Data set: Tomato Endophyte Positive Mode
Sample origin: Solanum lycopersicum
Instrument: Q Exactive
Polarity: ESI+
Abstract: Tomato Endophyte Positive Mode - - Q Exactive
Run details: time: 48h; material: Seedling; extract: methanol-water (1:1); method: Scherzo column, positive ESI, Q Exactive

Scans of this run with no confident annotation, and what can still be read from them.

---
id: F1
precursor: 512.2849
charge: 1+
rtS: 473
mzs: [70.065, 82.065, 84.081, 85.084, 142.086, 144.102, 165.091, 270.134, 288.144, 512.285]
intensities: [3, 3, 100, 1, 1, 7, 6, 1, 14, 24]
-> Ranked ion formulas (unconfirmed): C26H42NO9+ (score 0.86, explains 95%). If C26H42NO9+: assigned ions: 288.144 C13H22NO6+, 165.091 C10H13O2+. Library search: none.

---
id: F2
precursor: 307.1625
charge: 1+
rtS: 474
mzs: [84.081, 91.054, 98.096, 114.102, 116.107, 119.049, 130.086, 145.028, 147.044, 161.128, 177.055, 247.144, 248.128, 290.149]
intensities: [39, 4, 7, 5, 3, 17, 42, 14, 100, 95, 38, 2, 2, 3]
assignment: ["C5H10N+", null, "C6H12N+", null, null, "C8H7O+ loss of C6H17N2NaO3", "C6H12NO2+ loss of C8H12NNaO2", "C9H5O2+ loss of C5H19N2NaO2", "C9H7O2+ loss of C5H17N2NaO2", "C7H17N2O2+ loss of C7H7NaO2", null, null, null, null]
-> Ion formula probably C14H24N2NaO4+. Another ion of the same compound would help confirm this. Estimated probability 0.82.

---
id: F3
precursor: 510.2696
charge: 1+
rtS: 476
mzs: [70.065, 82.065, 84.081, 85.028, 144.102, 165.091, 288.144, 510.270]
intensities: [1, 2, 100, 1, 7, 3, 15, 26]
assignment: [null, null, "C5H10N+", null, "C7H14NO2+", null, "C13H22NO6+", "precursor"]
-> Ion formula probably C26H40NO9+. Another ion of the same compound would help confirm this. Estimated probability 0.69.

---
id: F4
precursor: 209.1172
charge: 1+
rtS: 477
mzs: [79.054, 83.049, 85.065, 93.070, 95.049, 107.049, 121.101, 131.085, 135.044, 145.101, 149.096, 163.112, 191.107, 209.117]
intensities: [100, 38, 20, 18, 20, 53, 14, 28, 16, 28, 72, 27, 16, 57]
assignment: ["C6H7+ loss of C6H10O3", "C5H7O+ loss of C7H10O2", "C5H9O+ loss of C7H8O2", "C7H9+ loss of C5H8O3", "C6H7O+ loss of C6H10O2", "C7H7O+ loss of C5H10O2", "C9H13+ loss of C3H4O3", "C10H11+ loss of C2H6O3", "C8H7O2+ loss of C4H10O", "C11H13+ loss of CH2O2 + H2O", "C10H13O+ loss of C2H4O2", "C11H15O+ loss of CH2O2", "C12H15O2+ loss of H2O", "precursor"]
-> [M+H-H2O]+ of C12H18O4; a weak lead is 12-hydroxyjasmonic acid, O=C(O)CC1CCC(=O)C1CC=CCCO or something close to it. Estimated probability 0.62.
Candidates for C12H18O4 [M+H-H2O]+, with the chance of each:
0.22 12-hydroxyjasmonic acid, O=C(O)CC1CCC(=O)C1CC=CCCO
0.06 4'-hydroxyjasmonic acid, CC(O)C=CCC1C(=O)CCC1CC(=O)O
0.72 other

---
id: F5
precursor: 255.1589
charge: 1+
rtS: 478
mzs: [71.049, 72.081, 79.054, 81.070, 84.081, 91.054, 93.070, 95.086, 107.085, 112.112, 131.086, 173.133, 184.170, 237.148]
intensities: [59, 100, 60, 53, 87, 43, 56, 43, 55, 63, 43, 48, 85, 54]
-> Losses from the precursor: H2O to 237.148. Small ions: 112.112 C7H14N+, 107.085 C8H11+, 95.086 C7H11+, 93.070 C7H9+, 91.054 C7H7+, 84.081 C5H10N+, 81.070 C6H9+, 79.054 C6H7+, 72.081 C4H10N+, 71.049 C4H7O+. Possible markers: 91.054 (benzyl or tropylium), 84.081 (lysine or pipecolate immonium). No confident formula. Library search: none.

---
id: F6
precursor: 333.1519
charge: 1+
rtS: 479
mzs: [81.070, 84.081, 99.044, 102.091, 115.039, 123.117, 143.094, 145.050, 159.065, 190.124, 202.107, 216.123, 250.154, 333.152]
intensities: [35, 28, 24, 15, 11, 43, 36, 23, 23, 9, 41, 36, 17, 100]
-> Small ions: 123.117 C9H15+, 115.039 C5H7O3+, 102.091 C5H12NO+, 99.044 C5H7O2+, 84.081 C5H10N+, 81.070 C6H9+. Possible markers: 84.081 (lysine or pipecolate immonium). No confident formula. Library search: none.

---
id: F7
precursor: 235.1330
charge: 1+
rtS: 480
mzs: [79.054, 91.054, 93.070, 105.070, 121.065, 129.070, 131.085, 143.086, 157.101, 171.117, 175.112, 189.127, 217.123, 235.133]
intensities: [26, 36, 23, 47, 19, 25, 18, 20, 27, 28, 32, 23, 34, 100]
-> Losses from the precursor: H2O to 217.123, CH2O2 to 189.127, C2H4O2 to 175.112, CH2O2 + H2O to 171.117. Small ions: 171.117 C13H15+, 157.101 C12H13+, 143.086 C11H11+, 131.085 C10H11+, 129.070 C10H9+, 121.065 C8H9O+, 105.070 C8H9+, 93.070 C7H9+, 91.054 C7H7+, 79.054 C6H7+. Possible markers: 91.054 (benzyl or tropylium). No confident formula. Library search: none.

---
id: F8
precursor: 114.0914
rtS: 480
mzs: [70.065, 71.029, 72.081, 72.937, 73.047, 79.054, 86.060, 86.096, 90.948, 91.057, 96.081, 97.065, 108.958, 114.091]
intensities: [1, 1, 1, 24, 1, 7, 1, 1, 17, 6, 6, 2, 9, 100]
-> Ion formula probably C6H12NO+.

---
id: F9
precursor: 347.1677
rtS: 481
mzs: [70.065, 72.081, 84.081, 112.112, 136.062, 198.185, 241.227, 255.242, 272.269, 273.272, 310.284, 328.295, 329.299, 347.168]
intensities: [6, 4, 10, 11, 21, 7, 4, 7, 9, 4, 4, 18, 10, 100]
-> Small ions: 136.062 C5H6N5+, 112.112 C7H14N+, 84.081 C5H10N+, 72.081 C4H10N+, 70.065 C4H8N+. Possible markers: 136.062 (protonated adenine), 84.081 (lysine or pipecolate immonium), 70.065 (proline immonium). No confident formula. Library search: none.

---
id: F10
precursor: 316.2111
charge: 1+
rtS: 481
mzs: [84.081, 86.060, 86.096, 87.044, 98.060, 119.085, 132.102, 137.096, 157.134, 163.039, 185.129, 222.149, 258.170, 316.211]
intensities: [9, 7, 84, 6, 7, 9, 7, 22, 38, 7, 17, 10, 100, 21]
assignment: ["C5H10N+", "C4H8NO+", "C5H12N+", "C4H7O2+", "C5H8NO+", "C9H11+ loss of C7H19NO5", "C6H14NO2+ loss of C10H16O3", "C9H13O+ loss of C7H17NO4", null, "C9H7O3+ loss of C7H23NO2", null, "C13H20NO2+ loss of C3H10O3", "C13H24NO4+ loss of C3H6O", "precursor"]
-> Ion formula probably C16H30NO5+. Estimated probability 0.61.

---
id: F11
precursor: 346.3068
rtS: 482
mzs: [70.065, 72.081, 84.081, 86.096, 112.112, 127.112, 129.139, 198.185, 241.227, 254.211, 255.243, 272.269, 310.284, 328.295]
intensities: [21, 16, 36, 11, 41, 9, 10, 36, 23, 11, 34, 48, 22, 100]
assignment: ["C4H8N+", "C4H10N+", "C5H10N+", "C5H12N+", "C7H14N+", "C8H15O+", "C7H17N2+", "C12H24NO+ loss of C6H16N2O2", "C14H29N2O+ loss of C4H11NO2", "C15H28NO2+ loss of C3H12N2O", "C15H31N2O+ loss of C3H9NO2", "C15H34N3O+ loss of C3H6O2", "C18H36N3O+ loss of 2 H2O", "C18H38N3O2+ loss of H2O"]
-> Ion formula probably C18H40N3O3+. A better scan would help confirm this. Estimated probability 0.66.

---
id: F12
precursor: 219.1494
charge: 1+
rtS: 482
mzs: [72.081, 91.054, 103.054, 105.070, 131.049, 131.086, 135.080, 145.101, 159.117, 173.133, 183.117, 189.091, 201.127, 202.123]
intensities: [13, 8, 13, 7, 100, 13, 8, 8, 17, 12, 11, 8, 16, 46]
assignment: ["C4H10N+ loss of C9H9NO", "C7H7+ loss of C6H12N2O", "C8H7+ loss of C5H12N2O", "C8H9+ loss of C5H10N2O", "C9H7O+ loss of C4H12N2", "C10H11+ loss of C3H8N2O", "C9H11O+ loss of C4H8N2", "C11H13+ loss of C2H6N2O", "C12H15+ loss of CH4N2O", null, null, null, null, "C13H16NO+ loss of NH3"]
-> [M+H]+ of C13H18N2O; a weak lead is Cinnamoyl putrescin, NCCCCNC(=O)C=Cc1ccccc1 or something close to it. Likely class: Cinnamic acids and derivatives. Estimated probability 0.70.
Candidates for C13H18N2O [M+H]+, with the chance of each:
0.46 Cinnamoyl putrescin, NCCCCNC(=O)C=Cc1ccccc1
0.54 other

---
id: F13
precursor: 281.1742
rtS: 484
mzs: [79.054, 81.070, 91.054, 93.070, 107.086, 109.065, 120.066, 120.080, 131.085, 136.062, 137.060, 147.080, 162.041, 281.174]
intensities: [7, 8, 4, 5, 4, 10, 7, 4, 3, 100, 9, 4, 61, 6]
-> Composition C16H25O4+; not identified further. A better scan would help confirm this. Much of the strong signal is not assigned to this ion.

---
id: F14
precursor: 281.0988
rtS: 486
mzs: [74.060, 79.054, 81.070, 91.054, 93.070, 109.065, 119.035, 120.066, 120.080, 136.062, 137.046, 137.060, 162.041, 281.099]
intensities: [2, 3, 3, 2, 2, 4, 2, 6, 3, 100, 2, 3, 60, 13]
assignment: [null, null, null, null, null, null, null, "C4H10NO3+ loss of C6H3N5O", null, "C5H6N5+ loss of C5H7NO4", null, null, "C6H4N5O+ loss of C4H9NO3", "precursor"]
-> [M+H]+ of C10H12N6O4; best candidate, uncertain: 3-hydroxy-2-(7H-purin-6-ylcarbamoylamino)butanoic acid, CC(O)C(NC(=O)Nc1ncnc2nc[nH]c12)C(=O)O. Estimated probability 0.65.
Candidates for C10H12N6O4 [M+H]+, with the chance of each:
0.65 3-hydroxy-2-(7H-purin-6-ylcarbamoylamino)butanoic acid, CC(O)C(NC(=O)Nc1ncnc2nc[nH]c12)C(=O)O
0.35 other

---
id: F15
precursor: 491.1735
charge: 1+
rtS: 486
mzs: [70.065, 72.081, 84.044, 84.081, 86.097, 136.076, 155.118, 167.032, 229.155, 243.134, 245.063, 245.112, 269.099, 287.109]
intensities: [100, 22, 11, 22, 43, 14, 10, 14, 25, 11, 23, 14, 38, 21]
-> Small ions: 155.118 C8H15N2O+, 136.076 C8H10NO+, 86.097 C5H12N+, 84.081 C5H10N+, 84.044 C4H6NO+, 72.081 C4H10N+, 70.065 C4H8N+. Possible markers: 86.097 (leucine or isoleucine immonium), 84.081 (lysine or pipecolate immonium), 70.065 (proline immonium). No confident formula. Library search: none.
